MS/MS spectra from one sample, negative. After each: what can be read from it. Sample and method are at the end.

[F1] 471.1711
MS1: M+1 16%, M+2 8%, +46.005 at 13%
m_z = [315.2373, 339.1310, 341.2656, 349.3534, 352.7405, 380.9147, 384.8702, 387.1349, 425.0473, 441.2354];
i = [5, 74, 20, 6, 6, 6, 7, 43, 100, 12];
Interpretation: Ion formula probably C18H31O14-. Much of the strong signal is not assigned to this ion. Observed at 1395 s. CE 35.

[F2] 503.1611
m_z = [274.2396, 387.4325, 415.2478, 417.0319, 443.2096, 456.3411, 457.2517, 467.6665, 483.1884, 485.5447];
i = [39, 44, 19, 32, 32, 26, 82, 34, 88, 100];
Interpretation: Ion formula probably C18H31O16-. Much of the strong signal is not assigned to this ion. The spectrum may be mixed. Observed at 1424 s. CE 35.

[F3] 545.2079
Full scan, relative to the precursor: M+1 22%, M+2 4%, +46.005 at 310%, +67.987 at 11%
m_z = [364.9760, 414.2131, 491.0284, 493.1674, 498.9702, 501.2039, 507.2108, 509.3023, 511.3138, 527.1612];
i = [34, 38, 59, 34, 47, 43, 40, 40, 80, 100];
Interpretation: Ion formula probably C21H37O16-. Another ion of the same compound would help confirm this. Much of the strong signal is not assigned to this ion. Observed at 1532 s. CE 35.

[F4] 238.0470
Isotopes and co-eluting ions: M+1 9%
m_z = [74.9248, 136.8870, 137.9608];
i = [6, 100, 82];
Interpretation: Reads as inorganic or metal-containing ion. Observed at 1592 s. CE 35.

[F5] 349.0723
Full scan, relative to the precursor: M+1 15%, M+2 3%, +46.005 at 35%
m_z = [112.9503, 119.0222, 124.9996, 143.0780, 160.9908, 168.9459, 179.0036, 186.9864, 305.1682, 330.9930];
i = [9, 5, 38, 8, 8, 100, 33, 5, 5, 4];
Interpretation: Candidate ion formulas, none certain: C12H19N2O6P2-, score 0.21. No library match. Observed at 1598 s. CE 35.

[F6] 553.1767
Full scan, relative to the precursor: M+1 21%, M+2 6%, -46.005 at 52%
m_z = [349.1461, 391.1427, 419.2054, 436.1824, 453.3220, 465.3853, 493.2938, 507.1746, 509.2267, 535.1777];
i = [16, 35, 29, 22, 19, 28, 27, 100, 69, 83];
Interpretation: Ion formula probably C22H33O16-. Much of the strong signal is not assigned to this ion. Observed at 1608 s. CE 35.

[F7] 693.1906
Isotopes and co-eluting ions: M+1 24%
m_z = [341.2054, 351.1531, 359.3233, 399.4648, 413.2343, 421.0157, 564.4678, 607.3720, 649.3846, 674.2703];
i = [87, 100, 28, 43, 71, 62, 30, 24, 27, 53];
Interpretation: Candidate ion formulas, none certain: C27H38N2O17P-, score 0.11. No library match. Observed at 1631 s. CE 35.

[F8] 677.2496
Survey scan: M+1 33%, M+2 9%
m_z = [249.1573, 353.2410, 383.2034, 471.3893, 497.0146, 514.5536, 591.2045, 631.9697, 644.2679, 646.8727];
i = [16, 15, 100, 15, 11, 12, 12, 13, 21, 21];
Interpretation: Candidate ion formulas, none certain: C39H37N2O9-, score 0.14; C31H41N4O11S-, score 0.08. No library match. Observed at 1643 s. CE 35.

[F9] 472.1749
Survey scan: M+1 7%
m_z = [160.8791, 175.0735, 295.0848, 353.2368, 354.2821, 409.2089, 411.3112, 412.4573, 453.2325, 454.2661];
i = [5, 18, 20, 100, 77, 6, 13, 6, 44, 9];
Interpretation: Ion formula probably C18H31O14-. The selected precursor is its M+1 isotope peak. Observed at 1698 s. CE 35.

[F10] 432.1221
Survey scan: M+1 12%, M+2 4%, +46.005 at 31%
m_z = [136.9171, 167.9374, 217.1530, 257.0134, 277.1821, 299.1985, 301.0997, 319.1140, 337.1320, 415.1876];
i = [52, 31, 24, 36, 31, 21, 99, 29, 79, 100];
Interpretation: Ion formula probably C18H23O12-. The selected precursor is its M+1 isotope peak. Observed at 1819 s. CE 35.

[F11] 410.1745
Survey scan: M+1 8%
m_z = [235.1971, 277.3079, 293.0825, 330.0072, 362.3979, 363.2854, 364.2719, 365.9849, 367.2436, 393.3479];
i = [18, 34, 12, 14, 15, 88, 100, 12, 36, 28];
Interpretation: Ion formula probably C17H29O11-. The selected precursor is its M+1 isotope peak. Observed at 1829 s. CE 35.

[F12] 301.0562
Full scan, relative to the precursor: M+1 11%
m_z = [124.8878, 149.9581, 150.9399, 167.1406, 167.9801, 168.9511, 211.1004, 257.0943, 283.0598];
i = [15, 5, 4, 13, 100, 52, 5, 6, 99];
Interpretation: Ion formula C12H13O9-; adduct and structure open. A better scan would help confirm this. Much of the strong signal is not assigned to this ion. Observed at 1841 s. CE 35.

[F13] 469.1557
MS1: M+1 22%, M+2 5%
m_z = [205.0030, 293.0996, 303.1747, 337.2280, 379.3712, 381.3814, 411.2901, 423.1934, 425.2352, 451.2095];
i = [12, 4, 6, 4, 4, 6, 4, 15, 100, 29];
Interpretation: Ion formula probably C18H29O14-. A better scan would help confirm this. Much of the strong signal is not assigned to this ion. Observed at 1870 s. CE 35.

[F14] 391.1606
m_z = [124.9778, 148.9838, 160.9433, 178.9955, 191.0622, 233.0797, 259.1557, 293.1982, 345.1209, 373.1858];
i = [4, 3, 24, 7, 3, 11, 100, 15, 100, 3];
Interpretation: Ion formula C17H27O10-; adduct and structure open. A better scan would help confirm this. The spectrum may be mixed. Observed at 1888 s. CE 35.

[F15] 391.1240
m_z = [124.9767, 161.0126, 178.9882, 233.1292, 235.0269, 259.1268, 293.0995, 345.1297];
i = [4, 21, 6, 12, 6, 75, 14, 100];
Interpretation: Ion formula probably C16H23O11-. Another ion of the same compound would help confirm this. Much of the strong signal is not assigned to this ion. The spectrum may be mixed. Observed at 1890 s. CE 35.

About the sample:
Listed for the study as a whole: Petroselinum crispum, blank sample
MS platform: LTQ-FT (Thermo Fisher Scientific)
This injection: cultivar: Paramount; organism: Petroselinum crispum; treatment: cultivation shelf grown, 15N labeled; tissue: shoot
Dataset: LC-MS analysis of parsley
